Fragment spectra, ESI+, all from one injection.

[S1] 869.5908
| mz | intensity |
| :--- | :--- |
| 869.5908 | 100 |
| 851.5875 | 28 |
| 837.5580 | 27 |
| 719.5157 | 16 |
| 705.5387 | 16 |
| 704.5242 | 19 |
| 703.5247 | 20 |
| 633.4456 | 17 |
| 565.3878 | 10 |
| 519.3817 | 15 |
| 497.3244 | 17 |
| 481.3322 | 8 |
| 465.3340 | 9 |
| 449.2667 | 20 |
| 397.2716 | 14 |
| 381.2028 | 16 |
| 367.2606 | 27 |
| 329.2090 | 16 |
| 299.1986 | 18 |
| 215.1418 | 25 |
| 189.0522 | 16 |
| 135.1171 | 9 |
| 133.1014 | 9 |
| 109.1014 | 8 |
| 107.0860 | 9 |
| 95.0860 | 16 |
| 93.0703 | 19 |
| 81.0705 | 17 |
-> Fragments with one fitting formula: 109.1014 C8H13+, 107.0860 C8H11+, 95.0860 C7H11+, 93.0703 C7H9+, 81.0705 C6H9+. No formula scored well. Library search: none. Eluted at 7.8 min.

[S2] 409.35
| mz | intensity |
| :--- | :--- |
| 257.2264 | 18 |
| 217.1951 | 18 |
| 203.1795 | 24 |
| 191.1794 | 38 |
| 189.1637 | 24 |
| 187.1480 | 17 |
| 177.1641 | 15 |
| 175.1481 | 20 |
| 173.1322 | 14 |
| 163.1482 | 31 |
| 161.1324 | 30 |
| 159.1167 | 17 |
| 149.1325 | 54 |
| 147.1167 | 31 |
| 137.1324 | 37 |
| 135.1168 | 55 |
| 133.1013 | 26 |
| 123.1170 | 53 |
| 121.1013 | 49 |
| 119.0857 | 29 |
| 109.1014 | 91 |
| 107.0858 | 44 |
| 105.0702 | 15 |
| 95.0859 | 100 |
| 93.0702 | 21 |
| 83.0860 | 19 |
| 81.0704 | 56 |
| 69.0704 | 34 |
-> Fragments with one fitting formula: 163.1482 C12H19+, 137.1324 C10H17+, 119.0857 C9H11+, 109.1014 C8H13+, 107.0858 C8H11+, 105.0702 C8H9+, 95.0859 C7H11+, 93.0702 C7H9+, 83.0860 C6H11+, 81.0704 C6H9+, 69.0704 C5H9+. No formula scored well. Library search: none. Eluted at 7.8 min.

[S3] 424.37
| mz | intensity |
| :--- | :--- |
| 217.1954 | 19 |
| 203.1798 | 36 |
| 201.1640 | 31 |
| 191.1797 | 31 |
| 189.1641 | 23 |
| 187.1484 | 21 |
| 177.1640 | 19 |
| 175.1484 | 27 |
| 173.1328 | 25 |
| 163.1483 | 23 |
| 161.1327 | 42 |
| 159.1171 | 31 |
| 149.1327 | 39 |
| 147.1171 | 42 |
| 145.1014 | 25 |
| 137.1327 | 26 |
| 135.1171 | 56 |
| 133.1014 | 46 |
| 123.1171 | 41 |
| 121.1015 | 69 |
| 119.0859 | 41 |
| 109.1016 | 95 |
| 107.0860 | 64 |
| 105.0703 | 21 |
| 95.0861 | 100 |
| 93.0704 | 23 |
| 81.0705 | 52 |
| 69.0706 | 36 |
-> Fragments with one fitting formula: 163.1483 C12H19+, 137.1327 C10H17+, 119.0859 C9H11+, 109.1016 C8H13+, 107.0860 C8H11+, 105.0703 C8H9+, 95.0861 C7H11+, 93.0704 C7H9+, 81.0705 C6H9+. No formula scored well. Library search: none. Eluted at 7.8 min.

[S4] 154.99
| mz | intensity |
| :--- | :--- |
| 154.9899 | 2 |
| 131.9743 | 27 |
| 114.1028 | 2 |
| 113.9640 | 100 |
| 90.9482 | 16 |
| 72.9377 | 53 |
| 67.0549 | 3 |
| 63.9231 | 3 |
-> Likely inorganic or metal-containing ion. Eluted at 7.8 min.

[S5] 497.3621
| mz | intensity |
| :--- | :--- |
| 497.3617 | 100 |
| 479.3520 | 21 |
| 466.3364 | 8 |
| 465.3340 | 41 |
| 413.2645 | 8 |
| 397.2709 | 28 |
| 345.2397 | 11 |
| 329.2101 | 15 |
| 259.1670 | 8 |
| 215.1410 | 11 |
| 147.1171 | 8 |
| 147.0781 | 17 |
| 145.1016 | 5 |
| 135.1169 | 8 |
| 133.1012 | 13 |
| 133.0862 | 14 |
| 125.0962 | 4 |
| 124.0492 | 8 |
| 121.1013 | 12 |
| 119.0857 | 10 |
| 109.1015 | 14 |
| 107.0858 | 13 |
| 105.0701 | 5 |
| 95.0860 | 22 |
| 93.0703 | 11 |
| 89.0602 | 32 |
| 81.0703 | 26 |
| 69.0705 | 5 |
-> Fragments with one fitting formula: 125.0962 C8H13O+, 119.0857 C9H11+, 109.1015 C8H13+, 107.0858 C8H11+, 105.0701 C8H9+, 95.0860 C7H11+, 93.0703 C7H9+, 89.0602 C4H9O2+, 81.0703 C6H9+, 69.0705 C5H9+. No formula scored well. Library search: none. Eluted at 7.8 min.

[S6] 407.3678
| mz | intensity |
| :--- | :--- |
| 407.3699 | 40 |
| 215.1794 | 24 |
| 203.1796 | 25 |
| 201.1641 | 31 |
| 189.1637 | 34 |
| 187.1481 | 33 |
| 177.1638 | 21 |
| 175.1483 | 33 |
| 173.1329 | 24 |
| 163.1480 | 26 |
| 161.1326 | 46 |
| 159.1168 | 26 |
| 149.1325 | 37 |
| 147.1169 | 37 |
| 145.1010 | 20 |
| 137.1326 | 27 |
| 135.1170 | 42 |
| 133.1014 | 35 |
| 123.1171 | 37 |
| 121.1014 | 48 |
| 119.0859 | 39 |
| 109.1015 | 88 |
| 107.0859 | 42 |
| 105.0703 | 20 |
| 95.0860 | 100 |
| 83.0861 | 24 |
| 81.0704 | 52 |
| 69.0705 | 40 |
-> Fragments with one fitting formula: 163.1480 C12H19+, 137.1326 C10H17+, 119.0859 C9H11+, 109.1015 C8H13+, 107.0859 C8H11+, 105.0703 C8H9+, 95.0860 C7H11+, 83.0861 C6H11+, 81.0704 C6H9+, 69.0705 C5H9+. No formula scored well. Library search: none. Eluted at 7.8 min.

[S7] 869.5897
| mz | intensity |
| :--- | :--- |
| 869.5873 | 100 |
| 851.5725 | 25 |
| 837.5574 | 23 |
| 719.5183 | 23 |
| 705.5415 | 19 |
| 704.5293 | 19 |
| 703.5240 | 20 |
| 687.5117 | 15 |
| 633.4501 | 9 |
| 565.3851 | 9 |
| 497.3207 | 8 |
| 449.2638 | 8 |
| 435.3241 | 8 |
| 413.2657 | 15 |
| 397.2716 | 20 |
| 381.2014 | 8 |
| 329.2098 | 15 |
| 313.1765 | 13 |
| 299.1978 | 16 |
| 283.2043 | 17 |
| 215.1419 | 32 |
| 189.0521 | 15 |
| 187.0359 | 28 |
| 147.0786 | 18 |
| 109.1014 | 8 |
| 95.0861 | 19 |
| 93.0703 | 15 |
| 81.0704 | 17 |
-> Fragments with one fitting formula: 109.1014 C8H13+, 95.0861 C7H11+, 93.0703 C7H9+, 81.0704 C6H9+. No formula scored well. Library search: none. Eluted at 7.8 min.

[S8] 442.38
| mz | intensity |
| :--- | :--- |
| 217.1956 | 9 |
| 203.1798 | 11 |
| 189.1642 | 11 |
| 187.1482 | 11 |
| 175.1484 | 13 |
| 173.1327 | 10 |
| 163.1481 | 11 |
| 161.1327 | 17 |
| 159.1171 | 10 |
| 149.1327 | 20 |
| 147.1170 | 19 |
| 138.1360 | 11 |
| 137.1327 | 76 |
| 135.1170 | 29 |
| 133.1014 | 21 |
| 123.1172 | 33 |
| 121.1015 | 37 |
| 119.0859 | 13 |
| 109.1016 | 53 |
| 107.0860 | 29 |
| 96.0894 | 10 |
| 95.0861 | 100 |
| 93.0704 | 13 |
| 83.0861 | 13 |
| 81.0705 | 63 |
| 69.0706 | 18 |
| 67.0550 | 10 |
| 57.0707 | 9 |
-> Fragments with one fitting formula: 163.1481 C12H19+, 137.1327 C10H17+, 119.0859 C9H11+, 109.1016 C8H13+, 107.0860 C8H11+, 95.0861 C7H11+, 93.0704 C7H9+, 83.0861 C6H11+, 81.0705 C6H9+. No formula scored well. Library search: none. Eluted at 7.8 min.

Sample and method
Organism: Euphorbiaceae
Mass spectrometer: Q-Exactive Plus
Preparation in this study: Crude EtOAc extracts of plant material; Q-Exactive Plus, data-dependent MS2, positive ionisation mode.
Sample: material: plant crude extract; method: Q-Exactive Plus, ddMS2, positive mode; extract: ethyl acetate; setting: New Caledonia
Project: New Caledonian Euphorbiaceae part1
Keywords: euphorbiaceae, new-caledonia
Repository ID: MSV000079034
